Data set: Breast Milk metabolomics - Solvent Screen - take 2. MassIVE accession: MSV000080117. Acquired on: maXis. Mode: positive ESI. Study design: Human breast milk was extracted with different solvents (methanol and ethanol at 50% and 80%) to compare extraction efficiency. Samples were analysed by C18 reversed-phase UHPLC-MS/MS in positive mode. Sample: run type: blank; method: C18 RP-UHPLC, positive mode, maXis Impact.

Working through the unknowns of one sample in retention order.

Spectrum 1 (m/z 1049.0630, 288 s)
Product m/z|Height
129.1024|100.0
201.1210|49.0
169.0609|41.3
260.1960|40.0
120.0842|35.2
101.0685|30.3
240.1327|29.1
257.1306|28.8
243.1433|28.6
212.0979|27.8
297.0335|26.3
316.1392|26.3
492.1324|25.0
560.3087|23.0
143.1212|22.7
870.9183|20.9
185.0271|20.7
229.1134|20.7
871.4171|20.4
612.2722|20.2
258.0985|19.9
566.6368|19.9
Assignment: Not annotated.

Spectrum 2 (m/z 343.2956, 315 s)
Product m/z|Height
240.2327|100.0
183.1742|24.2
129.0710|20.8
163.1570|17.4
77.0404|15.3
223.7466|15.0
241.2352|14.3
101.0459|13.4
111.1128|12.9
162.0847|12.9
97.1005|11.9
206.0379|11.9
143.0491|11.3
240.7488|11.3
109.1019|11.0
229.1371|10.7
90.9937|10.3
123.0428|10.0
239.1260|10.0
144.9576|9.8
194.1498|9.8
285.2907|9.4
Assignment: Ion formula probably C19H39N2O3+.
Peaks: 285.2907 = C17H37N2O+; 240.2327 = C15H30NO+; 183.1742 = C12H23O+; 129.0710 = C10H9+; 123.0428 = C7H7O2+; 109.1019 = C8H13+; 97.1005 = C7H13+

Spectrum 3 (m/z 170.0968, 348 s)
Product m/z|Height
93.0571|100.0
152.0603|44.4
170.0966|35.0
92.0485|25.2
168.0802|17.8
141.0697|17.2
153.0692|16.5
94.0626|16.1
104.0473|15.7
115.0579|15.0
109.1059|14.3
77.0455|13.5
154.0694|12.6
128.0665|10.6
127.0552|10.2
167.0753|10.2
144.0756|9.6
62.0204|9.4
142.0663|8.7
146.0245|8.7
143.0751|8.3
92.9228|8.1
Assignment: Ranked ion formulas (unconfirmed): C12H12N+, score 0.91. If C12H12N+: peaks explained: 153.0692 C12H9+, 142.0663 C10H8N+, 141.0697 C11H9+, 127.0552 C10H7+, 92.0485 C6H6N+. Losses from the precursor: NH3 to 153.0692, C6H6 to 92.0485.

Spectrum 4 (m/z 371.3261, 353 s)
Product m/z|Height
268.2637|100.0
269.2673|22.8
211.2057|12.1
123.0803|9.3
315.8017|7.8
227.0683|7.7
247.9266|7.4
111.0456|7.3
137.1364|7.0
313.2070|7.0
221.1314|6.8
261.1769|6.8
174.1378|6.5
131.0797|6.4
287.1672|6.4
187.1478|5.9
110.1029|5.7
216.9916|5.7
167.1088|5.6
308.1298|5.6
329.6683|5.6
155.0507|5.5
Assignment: Ion formula C21H43N2O3+; adduct and structure open. This scan alone may not settle the call.
Peaks: 268.2637 = C17H34NO+; 211.2057 = C14H27O+; 187.1478 = C14H19+; 131.0797 = C5H11N2O2+; 123.0803 = C8H11O+; 111.0456 = C6H7O2+

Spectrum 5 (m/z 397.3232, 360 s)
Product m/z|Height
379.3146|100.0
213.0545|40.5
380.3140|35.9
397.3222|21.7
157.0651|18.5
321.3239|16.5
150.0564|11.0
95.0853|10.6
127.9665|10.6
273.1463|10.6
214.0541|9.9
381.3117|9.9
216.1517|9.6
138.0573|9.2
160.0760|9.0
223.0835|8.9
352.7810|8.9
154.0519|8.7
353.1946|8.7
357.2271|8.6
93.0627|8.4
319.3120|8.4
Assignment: Losses from the precursor: H2O to 379.3146.

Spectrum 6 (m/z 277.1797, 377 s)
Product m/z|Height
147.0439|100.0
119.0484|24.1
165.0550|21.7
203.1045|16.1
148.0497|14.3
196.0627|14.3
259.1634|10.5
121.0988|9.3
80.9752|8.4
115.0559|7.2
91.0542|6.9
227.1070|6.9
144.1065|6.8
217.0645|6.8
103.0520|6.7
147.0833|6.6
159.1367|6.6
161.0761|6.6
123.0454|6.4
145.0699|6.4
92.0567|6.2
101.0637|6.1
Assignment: Ion C17H25O3+, likely [M+H]+ of C17H24O3; structure open.
Peaks: 203.1045 = C13H15O2+; 165.0550 = C9H9O3+; 159.1367 = C9H19O2+; 147.0439 = C9H7O2+; 123.0454 = C7H7O2+; 119.0484 = C8H7O+; 115.0559 = C9H7+; 91.0542 = C7H7+

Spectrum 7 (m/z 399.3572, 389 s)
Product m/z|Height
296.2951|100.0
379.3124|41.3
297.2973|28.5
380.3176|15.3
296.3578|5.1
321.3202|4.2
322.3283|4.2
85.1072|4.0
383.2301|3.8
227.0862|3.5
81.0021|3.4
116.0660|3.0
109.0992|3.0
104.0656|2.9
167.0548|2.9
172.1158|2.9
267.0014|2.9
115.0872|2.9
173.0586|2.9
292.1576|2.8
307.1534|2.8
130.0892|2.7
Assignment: Likely pendecamaine, CCCCCCCCCCCCCCCC(=O)NCCC[N+](C)(C)CC(=O)[O-] or a close isomer (C23H46N2O3, [M+H]+). Likely class: Carboxylic acids and derivatives.
Ranked candidates for C23H46N2O3 [M+H]+: pendecamaine, CCCCCCCCCCCCCCCC(=O)NCCC[N+](C)(C)CC(=O)[O-] (0.76); other (0.24)
Peaks: 296.2951 = C19H38NO+

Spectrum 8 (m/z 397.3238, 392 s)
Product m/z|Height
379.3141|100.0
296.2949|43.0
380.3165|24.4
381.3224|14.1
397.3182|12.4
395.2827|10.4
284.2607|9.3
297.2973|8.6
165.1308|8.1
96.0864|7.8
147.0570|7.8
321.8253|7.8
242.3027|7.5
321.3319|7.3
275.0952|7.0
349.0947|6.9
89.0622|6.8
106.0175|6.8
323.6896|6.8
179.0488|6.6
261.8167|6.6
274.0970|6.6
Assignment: Ranked ion formulas (unconfirmed): C26H41N2O+, score 0.35. Losses from the precursor: H2O to 379.3141.
